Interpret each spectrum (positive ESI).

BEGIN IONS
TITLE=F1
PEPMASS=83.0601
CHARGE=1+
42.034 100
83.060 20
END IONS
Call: Composition C4H7N2+; not identified further. A better scan would help confirm this. RT = 4.1 min Collision energy 50.
Peak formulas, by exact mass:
42.034: C2H4N+ (C2H3N lost)
83.060: precursor

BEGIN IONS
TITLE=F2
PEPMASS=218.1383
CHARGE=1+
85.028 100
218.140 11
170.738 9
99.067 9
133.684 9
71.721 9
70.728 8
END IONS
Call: Composition C10H20NO4+; not identified further. A better scan would help confirm this. RT = 4.1 min Collision energy 50.
Peak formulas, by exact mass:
85.028: C4H5O2+
218.140: precursor

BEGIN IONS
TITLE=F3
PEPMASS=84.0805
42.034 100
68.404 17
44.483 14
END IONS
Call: Composition C5H10N+; not identified further. A better scan would help confirm this. RT = 4.1 min Collision energy 50.
Peak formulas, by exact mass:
42.034: C2H4N+ (C3H6 lost)

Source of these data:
Instrument: Thermo Orbitrap Exploris 240
Run type: pooled QC
Sample: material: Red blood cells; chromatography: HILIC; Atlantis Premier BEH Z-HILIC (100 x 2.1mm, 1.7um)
Study: A Metabolite-Based Resistance Mechanism Against Malaria
